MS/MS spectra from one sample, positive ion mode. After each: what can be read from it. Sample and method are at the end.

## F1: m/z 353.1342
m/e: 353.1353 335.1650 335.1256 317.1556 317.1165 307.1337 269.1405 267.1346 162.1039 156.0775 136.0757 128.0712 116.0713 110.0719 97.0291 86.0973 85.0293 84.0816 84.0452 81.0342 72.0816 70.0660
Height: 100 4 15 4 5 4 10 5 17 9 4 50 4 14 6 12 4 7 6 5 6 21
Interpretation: Best ion formula, uncertain: C16H21N2O7+. This spectrum alone may not be enough to confirm it. (p = 0.58). Eluted at 322 s.
Peak formulas, by exact mass: 353.1353 C16H21N2O7+ precursor | 335.1256 C16H19N2O6+ loss of H2O | 269.1405 C14H21O5+ loss of C2N2O2 | 267.1346 C13H19N2O4+ loss of C3H2O3 | 162.1039 C11H14O+• | 136.0757 C8H10NO+ | 128.0712 C6H10NO2+ | 116.0713 C5H10NO2+ | 97.0291 C5H5O2+ | 86.0973 C5H12N+ | 85.0293 C4H5O2+ | 84.0816 C5H10N+ | 84.0452 C4H6NO+ | 81.0342 C5H5O+ | 72.0816 C4H10N+ | 70.0660 C4H8N+

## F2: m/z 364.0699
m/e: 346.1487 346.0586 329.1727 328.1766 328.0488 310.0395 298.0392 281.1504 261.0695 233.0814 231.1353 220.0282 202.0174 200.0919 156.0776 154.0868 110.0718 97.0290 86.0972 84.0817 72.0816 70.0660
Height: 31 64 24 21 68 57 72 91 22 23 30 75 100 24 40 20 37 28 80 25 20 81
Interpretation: Neutral losses: 3 H2O to 310.0395, C6H10O5 to 202.0174. By mass alone: 156.0776 C6H10N3O2+, 154.0868 C8H12NO2+, 110.0718 C5H8N3+, 97.0290 C5H5O2+, 86.0972 C5H12N+, 84.0817 C5H10N+, 72.0816 C4H10N+, 70.0660 C4H8N+. Often a marker: 110.0718 (histidine immonium), 86.0972 (leucine or isoleucine immonium), 84.0817 (lysine or pipecolate immonium); isomers are possible. Eluted at 321 s.

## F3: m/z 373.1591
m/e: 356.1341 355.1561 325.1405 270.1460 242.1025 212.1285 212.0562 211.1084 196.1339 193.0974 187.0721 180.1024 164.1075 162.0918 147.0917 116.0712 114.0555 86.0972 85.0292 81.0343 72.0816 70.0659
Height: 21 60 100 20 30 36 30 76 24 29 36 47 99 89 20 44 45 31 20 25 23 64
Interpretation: Ranked ion formulas (unconfirmed): C16H25N2O8+ 0.36; C15H22N6NaO4+ 0.10. Neutral losses: NH3 to 356.1341, C6H10O5 to 211.1084, C6H12O6 to 193.0974. By mass alone: 164.1075 C10H14NO+, 147.0917 C9H11N2+, 116.0712 C5H10NO2+, 114.0555 C5H8NO2+, 86.0972 C5H12N+, 85.0292 C4H5O2+, 81.0343 C5H5O+, 72.0816 C4H10N+, 70.0659 C4H8N+. Often a marker: 86.0972 (leucine or isoleucine immonium), 70.0659 (proline immonium); isomers are possible. Eluted at 322 s.

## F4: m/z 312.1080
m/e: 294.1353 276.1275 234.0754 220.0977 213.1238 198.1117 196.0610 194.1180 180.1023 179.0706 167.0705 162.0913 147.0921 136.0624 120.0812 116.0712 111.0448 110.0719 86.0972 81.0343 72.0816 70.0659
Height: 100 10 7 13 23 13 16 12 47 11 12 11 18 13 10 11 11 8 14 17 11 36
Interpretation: Best ion formula, uncertain: C14H18NO7+. This ion alone may not settle the call. (p = 0.76). Eluted at 321 s.
Peak formulas, by exact mass: 220.0977 C12H14NO3+ loss of C2H4O4 | 196.0610 C9H10NO4+ | 194.1180 C11H16NO2+ | 180.1023 C10H14NO2+ | 179.0706 C10H11O3+ | 167.0705 C9H11O3+ | 162.0913 C10H12NO+ | 120.0812 C8H10N+ | 116.0712 C5H10NO2+ | 111.0448 C6H7O2+ | 86.0972 C5H12N+ | 81.0343 C5H5O+ | 72.0816 C4H10N+ | 70.0659 C4H8N+

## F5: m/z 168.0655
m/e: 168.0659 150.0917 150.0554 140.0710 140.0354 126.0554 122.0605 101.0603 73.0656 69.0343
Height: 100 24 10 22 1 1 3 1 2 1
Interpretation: The ion is C8H10NO3+. (p = 1.00). Eluted at 322 s.
Peak formulas, by exact mass: 168.0659 C8H10NO3+ precursor | 150.0554 C8H8NO2+ loss of H2O | 140.0710 C7H10NO2+ loss of CO | 140.0354 C6H6NO3+ loss of C2H4 | 126.0554 C6H8NO2+ loss of C2H2O | 122.0605 C7H8NO+ loss of CH2O2 | 101.0603 C5H9O2+ loss of C3HNO | 69.0343 C4H5O+ loss of C4H5NO2

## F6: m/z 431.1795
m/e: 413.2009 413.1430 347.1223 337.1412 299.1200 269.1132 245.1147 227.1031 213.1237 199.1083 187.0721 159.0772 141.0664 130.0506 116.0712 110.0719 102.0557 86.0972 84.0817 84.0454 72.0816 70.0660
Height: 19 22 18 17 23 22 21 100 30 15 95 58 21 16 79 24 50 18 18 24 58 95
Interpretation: By mass alone: 159.0772 C6H11N2O3+, 141.0664 C6H9N2O2+, 130.0506 C5H8NO3+, 116.0712 C5H10NO2+, 110.0719 C5H8N3+, 102.0557 C4H8NO2+, 86.0972 C5H12N+, 84.0817 C5H10N+, 84.0454 C4H6NO+, 72.0816 C4H10N+, 70.0660 C4H8N+. Often a marker: 110.0719 (histidine immonium), 86.0972 (leucine or isoleucine immonium), 84.0817 (lysine or pipecolate immonium); isomers are possible. Eluted at 320 s.

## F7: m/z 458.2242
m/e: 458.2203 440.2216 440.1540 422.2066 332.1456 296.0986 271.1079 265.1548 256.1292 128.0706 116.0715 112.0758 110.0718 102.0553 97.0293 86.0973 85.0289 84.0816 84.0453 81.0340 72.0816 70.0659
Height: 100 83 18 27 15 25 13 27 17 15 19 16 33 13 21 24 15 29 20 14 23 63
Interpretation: By mass alone: 116.0715 C5H10NO2+, 110.0718 C5H8N3+, 102.0553 C4H8NO2+, 97.0293 C5H5O2+, 86.0973 C5H12N+, 85.0289 C4H5O2+, 84.0816 C5H10N+, 84.0453 C4H6NO+, 81.0340 C5H5O+, 72.0816 C4H10N+, 70.0659 C4H8N+. Often a marker: 110.0718 (histidine immonium), 86.0973 (leucine or isoleucine immonium), 84.0816 (lysine or pipecolate immonium); isomers are possible. Eluted at 320 s.

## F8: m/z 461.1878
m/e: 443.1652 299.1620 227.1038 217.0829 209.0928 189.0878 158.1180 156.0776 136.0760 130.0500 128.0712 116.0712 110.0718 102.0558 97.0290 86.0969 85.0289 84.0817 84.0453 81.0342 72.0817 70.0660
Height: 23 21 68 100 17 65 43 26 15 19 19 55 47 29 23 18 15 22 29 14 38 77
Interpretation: Ranked ion formulas (unconfirmed): C18H29N4O10+ 0.37. By mass alone: 158.1180 C8H16NO2+, 156.0776 C6H10N3O2+, 136.0760 C8H10NO+, 130.0500 C5H8NO3+, 128.0712 C6H10NO2+, 116.0712 C5H10NO2+, 110.0718 C5H8N3+, 102.0558 C4H8NO2+, 97.0290 C5H5O2+, 86.0969 C5H12N+, 85.0289 C4H5O2+, 84.0817 C5H10N+, 84.0453 C4H6NO+, 81.0342 C5H5O+, 72.0817 C4H10N+, 70.0660 C4H8N+. Often a marker: 136.0760 (tyrosine immonium), 110.0718 (histidine immonium), 86.0969 (leucine or isoleucine immonium); isomers are possible. Eluted at 320 s.

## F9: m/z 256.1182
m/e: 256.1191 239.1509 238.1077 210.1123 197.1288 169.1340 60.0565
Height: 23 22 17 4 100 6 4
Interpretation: Best ion formula, uncertain: C12H18NO5+. Eluted at 320 s.

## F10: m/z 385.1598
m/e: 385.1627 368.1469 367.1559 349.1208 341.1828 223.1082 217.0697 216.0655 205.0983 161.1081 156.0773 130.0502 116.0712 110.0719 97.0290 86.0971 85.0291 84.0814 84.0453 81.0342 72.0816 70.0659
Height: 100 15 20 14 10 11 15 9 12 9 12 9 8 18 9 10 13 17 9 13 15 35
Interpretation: Neutral losses: C6H10O5 to 223.1082, C6H12O6 to 205.0983. By mass alone: 161.1081 C10H13N2+, 156.0773 C6H10N3O2+, 130.0502 C5H8NO3+, 116.0712 C5H10NO2+, 110.0719 C5H8N3+, 97.0290 C5H5O2+, 86.0971 C5H12N+, 85.0291 C4H5O2+, 84.0814 C5H10N+, 84.0453 C4H6NO+, 81.0342 C5H5O+, 72.0816 C4H10N+, 70.0659 C4H8N+. Often a marker: 110.0719 (histidine immonium), 86.0971 (leucine or isoleucine immonium), 84.0814 (lysine or pipecolate immonium); isomers are possible. Eluted at 320 s.

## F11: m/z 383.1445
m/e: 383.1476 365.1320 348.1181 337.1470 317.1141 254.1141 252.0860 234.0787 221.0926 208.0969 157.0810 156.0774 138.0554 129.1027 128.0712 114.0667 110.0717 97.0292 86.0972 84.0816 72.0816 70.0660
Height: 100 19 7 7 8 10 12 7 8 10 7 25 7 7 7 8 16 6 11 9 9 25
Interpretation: Neutral losses: C6H10O5 to 221.0926. By mass alone: 156.0774 C6H10N3O2+, 138.0554 C7H8NO2+, 129.1027 C6H13N2O+, 128.0712 C6H10NO2+, 114.0667 C4H8N3O+, 110.0717 C5H8N3+, 97.0292 C5H5O2+, 86.0972 C5H12N+, 84.0816 C5H10N+, 72.0816 C4H10N+, 70.0660 C4H8N+. Often a marker: 110.0717 (histidine immonium), 86.0972 (leucine or isoleucine immonium), 84.0816 (lysine or pipecolate immonium); isomers are possible. Eluted at 321 s.

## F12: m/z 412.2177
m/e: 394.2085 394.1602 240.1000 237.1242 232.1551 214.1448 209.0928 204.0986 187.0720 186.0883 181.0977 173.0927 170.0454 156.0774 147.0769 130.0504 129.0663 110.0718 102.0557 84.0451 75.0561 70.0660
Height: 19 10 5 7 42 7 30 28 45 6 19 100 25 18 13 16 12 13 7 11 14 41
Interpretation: Best ion formula, uncertain: C17H34NO10+. A better scan would help confirm this. Eluted at 322 s.

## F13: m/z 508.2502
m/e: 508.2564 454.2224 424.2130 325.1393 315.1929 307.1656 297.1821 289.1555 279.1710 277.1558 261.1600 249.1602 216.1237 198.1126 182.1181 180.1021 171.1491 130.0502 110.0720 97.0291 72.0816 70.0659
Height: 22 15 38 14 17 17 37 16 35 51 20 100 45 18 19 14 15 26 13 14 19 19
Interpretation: By mass alone: 130.0502 C5H8NO3+, 110.0720 C5H8N3+, 97.0291 C5H5O2+, 72.0816 C4H10N+, 70.0659 C4H8N+. Often a marker: 70.0659 (proline immonium); isomers are possible. Eluted at 321 s.

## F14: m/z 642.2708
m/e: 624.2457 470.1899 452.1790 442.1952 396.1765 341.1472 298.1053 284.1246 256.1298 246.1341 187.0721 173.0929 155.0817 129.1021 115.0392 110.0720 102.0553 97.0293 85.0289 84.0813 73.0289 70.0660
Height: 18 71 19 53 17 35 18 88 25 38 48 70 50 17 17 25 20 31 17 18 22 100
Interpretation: By mass alone: 173.0929 C7H13N2O3+, 115.0392 C5H7O3+, 110.0720 C5H8N3+, 102.0553 C4H8NO2+, 97.0293 C5H5O2+, 85.0289 C4H5O2+, 84.0813 C5H10N+, 73.0289 C3H5O2+, 70.0660 C4H8N+. Often a marker: 110.0720 (histidine immonium), 84.0813 (lysine or pipecolate immonium), 70.0660 (proline immonium); isomers are possible. Eluted at 322 s.

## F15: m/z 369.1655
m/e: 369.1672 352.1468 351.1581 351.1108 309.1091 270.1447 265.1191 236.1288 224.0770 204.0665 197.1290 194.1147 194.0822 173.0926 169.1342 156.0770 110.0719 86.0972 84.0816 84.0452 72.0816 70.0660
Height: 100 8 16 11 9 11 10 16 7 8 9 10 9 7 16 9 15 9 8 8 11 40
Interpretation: Best ion formula, uncertain: C17H25N2O7+. This spectrum alone may not be enough to confirm it. (p = 0.56). Eluted at 320 s.
Peak formulas, by exact mass: 369.1672 C17H25N2O7+ precursor | 309.1091 C14H17N2O6+ loss of C3H8O | 265.1191 C13H17N2O4+ | 236.1288 C13H18NO3+ | 224.0770 C7H14NO7+ | 204.0665 C11H10NO3+ | 197.1290 C10H17N2O2+ | 194.0822 C10H12NO3+ | 173.0926 C7H13N2O3+ | 169.1342 C9H17N2O+ | 86.0972 C5H12N+ | 84.0816 C5H10N+ | 84.0452 C4H6NO+ | 72.0816 C4H10N+ | 70.0660 C4H8N+

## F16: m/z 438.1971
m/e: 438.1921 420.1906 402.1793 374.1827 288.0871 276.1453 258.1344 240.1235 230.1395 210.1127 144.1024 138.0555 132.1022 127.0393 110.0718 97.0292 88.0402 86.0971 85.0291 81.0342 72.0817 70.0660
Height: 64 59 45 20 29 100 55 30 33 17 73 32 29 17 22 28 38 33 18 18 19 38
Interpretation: Neutral losses: CH2O2 + H2O to 374.1827, C6H10O5 to 276.1453, C6H12O6 to 258.1344. By mass alone: 144.1024 C7H14NO2+, 138.0555 C7H8NO2+, 132.1022 C6H14NO2+, 127.0393 C6H7O3+, 110.0718 C5H8N3+, 97.0292 C5H5O2+, 88.0402 C3H6NO2+, 86.0971 C5H12N+, 85.0291 C4H5O2+, 81.0342 C5H5O+, 72.0817 C4H10N+, 70.0660 C4H8N+. Often a marker: 110.0718 (histidine immonium), 86.0971 (leucine or isoleucine immonium), 70.0660 (proline immonium); isomers are possible. Eluted at 322 s.

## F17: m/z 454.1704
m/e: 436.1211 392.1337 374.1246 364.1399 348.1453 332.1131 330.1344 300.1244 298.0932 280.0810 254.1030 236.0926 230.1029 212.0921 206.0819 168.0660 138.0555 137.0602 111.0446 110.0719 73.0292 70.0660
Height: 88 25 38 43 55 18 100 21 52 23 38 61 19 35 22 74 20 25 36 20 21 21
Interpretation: Best ion formula, uncertain: C21H28NO10+. (p = 0.85). Eluted at 321 s.
Peak formulas, by exact mass: 374.1246 C19H20NO7+ loss of C2H8O3 | 364.1399 C18H22NO7+ loss of C3H6O3 | 348.1453 C18H22NO6+ | 332.1131 C17H18NO6+ | 330.1344 C18H20NO5+ | 300.1244 C17H18NO4+ | 298.0932 C13H16NO7+ | 254.1030 C12H16NO5+ | 236.0926 C12H14NO4+ | 230.1029 C10H16NO5+ | 212.0921 C10H14NO4+ | 206.0819 C11H12NO3+ | 168.0660 C8H10NO3+ | 138.0555 C7H8NO2+ | 137.0602 C8H9O2+ | 111.0446 C6H7O2+ | 73.0292 C3H5O2+ | 70.0660 C4H8N+

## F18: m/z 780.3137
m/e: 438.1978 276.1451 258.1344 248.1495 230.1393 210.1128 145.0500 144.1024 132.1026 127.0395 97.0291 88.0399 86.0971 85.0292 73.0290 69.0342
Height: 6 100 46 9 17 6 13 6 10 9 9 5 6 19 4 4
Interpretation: C30H54NO22+; most likely C30H53NO22 as [M+H]+. No structure assigned. (p = 0.87). Eluted at 322 s.
Peak formulas, by exact mass: 438.1978 C18H32NO11+ | 276.1451 C12H22NO6+ | 258.1344 C12H20NO5+ | 248.1495 C11H22NO5+ | 230.1393 C11H20NO4+ | 210.1128 C11H16NO3+ | 145.0500 C6H9O4+ | 144.1024 C7H14NO2+ | 132.1026 C6H14NO2+ | 127.0395 C6H7O3+ | 97.0291 C5H5O2+ | 88.0399 C3H6NO2+ | 86.0971 C5H12N+ | 85.0292 C4H5O2+ | 73.0290 C3H5O2+ | 69.0342 C4H5O+

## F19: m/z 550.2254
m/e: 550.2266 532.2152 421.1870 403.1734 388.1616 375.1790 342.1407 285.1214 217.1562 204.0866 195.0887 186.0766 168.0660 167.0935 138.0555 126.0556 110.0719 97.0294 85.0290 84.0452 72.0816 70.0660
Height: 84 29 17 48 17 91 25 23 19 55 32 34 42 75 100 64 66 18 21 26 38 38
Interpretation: By mass alone: 168.0660 C8H10NO3+, 167.0935 C7H11N4O+, 138.0555 C7H8NO2+, 126.0556 C6H8NO2+, 110.0719 C5H8N3+, 97.0294 C5H5O2+, 85.0290 C4H5O2+, 84.0452 C4H6NO+, 72.0816 C4H10N+, 70.0660 C4H8N+. Often a marker: 110.0719 (histidine immonium), 84.0452 (glutamate or glutamine fragment), 70.0660 (proline immonium); isomers are possible. Eluted at 321 s.

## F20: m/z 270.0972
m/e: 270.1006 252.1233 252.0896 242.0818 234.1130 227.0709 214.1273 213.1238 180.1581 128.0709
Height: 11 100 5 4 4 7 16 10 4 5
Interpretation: Best ion formula, uncertain: C12H16NO6+. This ion alone may not settle the call. Eluted at 320 s.

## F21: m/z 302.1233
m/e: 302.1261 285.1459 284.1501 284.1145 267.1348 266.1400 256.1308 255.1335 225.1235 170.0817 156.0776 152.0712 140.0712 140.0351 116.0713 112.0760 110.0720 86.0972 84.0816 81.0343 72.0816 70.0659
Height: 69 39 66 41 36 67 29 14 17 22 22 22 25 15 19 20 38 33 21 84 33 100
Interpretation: Neutral losses: H2O to 284.1145, C5H8O4 to 170.0817, C6H10O5 to 140.0712. By mass alone: 170.0817 C8H12NO3+, 156.0776 C6H10N3O2+, 152.0712 C8H10NO2+, 140.0712 C7H10NO2+, 140.0351 C6H6NO3+, 116.0713 C5H10NO2+, 112.0760 C6H10NO+, 110.0720 C5H8N3+, 86.0972 C5H12N+, 84.0816 C5H10N+, 81.0343 C5H5O+, 72.0816 C4H10N+, 70.0659 C4H8N+. Often a marker: 110.0720 (histidine immonium), 86.0972 (leucine or isoleucine immonium), 84.0816 (lysine or pipecolate immonium); isomers are possible. Eluted at 321 s.

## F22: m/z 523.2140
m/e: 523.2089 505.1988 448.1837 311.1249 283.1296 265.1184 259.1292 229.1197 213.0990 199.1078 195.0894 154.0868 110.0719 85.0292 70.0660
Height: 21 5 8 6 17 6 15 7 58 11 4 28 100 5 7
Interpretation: By mass alone: 154.0868 C8H12NO2+, 110.0719 C5H8N3+, 70.0660 C4H8N+. Often a marker: 110.0719 (histidine immonium); isomers are possible. Eluted at 322 s.

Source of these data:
Source given for the study: cereal vinegar sediment (food)
Mass spectrometer: Q Exactive HF-X
Extract: 80% methanol
Method: positive mode, HSS T3, Q Exactive HF-X
Material: cereal vinegar sediment
Title: LC-MS raw data for cereal vinegar sediments
Repository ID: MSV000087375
